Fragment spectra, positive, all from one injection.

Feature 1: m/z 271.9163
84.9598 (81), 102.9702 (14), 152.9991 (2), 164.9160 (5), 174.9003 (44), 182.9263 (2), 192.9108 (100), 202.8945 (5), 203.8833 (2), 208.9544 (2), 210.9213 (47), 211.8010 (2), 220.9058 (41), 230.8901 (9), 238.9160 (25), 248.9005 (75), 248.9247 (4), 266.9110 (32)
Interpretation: Likely inorganic or metal-containing ion. Confidence 0.80. Eluted at 1.9 min.

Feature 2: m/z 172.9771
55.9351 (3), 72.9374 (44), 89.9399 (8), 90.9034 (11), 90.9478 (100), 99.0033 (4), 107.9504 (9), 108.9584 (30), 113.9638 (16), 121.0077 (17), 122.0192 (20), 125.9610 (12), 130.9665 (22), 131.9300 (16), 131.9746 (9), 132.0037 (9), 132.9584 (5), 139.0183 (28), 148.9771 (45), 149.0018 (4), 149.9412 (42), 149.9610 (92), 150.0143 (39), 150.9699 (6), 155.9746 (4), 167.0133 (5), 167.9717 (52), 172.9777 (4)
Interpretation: Likely inorganic or metal-containing ion. Confidence 0.80. Eluted at 1.9 min.

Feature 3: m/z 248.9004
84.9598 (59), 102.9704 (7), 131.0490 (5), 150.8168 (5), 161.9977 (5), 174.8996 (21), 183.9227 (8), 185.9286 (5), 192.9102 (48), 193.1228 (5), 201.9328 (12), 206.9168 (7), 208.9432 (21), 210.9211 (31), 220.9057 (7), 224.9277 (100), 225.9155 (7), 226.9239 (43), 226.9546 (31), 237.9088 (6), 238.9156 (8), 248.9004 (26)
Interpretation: Likely inorganic or metal-containing ion. Confidence 0.80. Eluted at 2.0 min.

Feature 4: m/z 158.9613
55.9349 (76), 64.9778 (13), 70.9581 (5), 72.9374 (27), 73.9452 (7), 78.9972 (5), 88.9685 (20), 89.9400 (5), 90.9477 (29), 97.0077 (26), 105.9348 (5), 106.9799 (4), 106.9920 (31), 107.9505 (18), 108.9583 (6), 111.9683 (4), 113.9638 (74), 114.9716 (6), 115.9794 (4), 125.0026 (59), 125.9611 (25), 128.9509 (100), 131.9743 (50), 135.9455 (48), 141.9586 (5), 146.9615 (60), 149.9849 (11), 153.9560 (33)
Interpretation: Likely inorganic or metal-containing ion. Confidence 0.80. Eluted at 2.0 min.

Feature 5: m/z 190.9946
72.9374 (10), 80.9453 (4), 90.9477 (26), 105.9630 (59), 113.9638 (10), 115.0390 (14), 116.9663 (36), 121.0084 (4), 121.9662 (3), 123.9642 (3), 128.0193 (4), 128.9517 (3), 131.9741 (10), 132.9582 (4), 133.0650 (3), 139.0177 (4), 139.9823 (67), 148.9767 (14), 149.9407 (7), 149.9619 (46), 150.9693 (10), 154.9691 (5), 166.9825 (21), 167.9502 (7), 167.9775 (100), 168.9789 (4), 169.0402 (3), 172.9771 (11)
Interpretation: Likely inorganic or metal-containing ion. Confidence 0.80. Eluted at 2.0 min.

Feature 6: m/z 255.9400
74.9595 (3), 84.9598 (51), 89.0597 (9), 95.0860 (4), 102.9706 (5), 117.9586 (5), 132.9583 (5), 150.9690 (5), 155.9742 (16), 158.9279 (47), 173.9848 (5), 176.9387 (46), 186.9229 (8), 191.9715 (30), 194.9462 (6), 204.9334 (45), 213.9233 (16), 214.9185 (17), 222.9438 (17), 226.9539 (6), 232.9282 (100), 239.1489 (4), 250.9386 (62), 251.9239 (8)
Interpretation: Likely inorganic or metal-containing ion. Confidence 0.80. Eluted at 1.9 min.

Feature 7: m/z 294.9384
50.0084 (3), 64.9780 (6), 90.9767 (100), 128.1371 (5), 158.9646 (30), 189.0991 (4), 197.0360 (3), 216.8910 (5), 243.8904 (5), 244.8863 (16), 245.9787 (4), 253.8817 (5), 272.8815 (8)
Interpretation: Likely inorganic or metal-containing ion. Confidence 0.80. Eluted at 2.0 min.

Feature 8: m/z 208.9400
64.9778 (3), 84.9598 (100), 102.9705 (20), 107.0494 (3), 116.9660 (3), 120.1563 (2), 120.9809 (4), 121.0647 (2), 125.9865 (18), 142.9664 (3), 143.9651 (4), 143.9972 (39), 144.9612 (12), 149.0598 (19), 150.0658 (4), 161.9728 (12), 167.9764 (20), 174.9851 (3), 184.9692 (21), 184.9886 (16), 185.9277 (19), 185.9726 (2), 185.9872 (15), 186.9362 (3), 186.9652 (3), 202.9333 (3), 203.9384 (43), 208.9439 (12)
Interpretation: Likely inorganic or metal-containing ion. Confidence 0.80. Eluted at 1.8 min.

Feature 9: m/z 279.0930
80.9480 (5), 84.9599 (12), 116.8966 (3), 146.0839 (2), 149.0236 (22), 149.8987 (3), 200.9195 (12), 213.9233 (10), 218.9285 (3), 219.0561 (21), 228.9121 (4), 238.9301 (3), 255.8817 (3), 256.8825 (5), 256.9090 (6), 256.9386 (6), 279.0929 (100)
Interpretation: Best ion formula, uncertain: C18H16OP+. This scan alone may not settle the call. Eluted at 2.0 min.

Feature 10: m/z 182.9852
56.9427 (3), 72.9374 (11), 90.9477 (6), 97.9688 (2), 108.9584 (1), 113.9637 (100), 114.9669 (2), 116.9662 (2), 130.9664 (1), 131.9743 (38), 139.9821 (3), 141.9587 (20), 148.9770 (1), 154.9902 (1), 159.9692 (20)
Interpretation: Likely inorganic or metal-containing ion. Confidence 0.80. Eluted at 2.1 min.

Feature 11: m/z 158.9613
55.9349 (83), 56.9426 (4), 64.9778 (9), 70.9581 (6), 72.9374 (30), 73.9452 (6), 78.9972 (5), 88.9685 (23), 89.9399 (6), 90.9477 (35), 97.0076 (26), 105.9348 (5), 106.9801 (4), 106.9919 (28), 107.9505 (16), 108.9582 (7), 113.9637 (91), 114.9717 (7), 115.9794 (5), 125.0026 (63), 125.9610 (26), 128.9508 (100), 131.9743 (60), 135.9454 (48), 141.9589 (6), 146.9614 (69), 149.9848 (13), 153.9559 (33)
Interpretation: Likely inorganic or metal-containing ion. Confidence 0.80. Eluted at 1.7 min.

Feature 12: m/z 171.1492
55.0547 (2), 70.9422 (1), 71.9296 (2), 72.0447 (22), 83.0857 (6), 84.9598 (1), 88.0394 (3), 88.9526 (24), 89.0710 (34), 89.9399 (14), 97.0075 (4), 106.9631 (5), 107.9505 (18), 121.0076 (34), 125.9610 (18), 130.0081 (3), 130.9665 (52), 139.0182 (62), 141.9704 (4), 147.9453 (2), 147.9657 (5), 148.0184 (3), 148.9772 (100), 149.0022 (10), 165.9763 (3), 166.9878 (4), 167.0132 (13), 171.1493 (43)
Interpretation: Best ion formula, uncertain: C9H19N2O+. This scan alone may not settle the call. Much of the strong signal is not assigned to this ion. Eluted at 2.0 min.

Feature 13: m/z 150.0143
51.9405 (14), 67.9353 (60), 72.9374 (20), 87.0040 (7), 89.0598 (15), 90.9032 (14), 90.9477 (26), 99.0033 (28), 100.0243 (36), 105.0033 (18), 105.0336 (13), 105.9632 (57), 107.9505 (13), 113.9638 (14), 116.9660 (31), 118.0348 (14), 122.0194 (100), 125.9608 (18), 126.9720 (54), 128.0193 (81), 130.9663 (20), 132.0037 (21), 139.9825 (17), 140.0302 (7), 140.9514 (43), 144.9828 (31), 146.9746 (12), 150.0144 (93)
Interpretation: Losses from the precursor: H2O to 132.0037, CO to 122.0194. Eluted at 2.0 min.

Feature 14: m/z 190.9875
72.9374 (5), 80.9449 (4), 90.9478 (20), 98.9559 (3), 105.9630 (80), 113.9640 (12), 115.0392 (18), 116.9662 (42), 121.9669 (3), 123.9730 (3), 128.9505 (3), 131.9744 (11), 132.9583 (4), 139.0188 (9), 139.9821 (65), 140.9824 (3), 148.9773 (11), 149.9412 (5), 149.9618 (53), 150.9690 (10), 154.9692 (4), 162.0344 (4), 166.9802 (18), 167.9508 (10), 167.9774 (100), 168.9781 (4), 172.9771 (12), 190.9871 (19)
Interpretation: Likely inorganic or metal-containing ion. Confidence 0.80. Eluted at 1.8 min.

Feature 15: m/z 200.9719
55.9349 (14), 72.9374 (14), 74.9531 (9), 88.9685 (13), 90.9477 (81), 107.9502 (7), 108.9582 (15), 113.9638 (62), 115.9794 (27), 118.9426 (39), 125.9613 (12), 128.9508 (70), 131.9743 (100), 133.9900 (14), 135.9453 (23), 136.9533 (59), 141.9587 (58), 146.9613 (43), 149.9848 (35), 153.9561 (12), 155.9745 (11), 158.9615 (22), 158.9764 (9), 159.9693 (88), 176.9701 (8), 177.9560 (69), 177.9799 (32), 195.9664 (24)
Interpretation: Likely inorganic or metal-containing ion. Confidence 0.80. Eluted at 1.9 min.

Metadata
Acquired on: Q-Exactive plus
Run type: blank
Data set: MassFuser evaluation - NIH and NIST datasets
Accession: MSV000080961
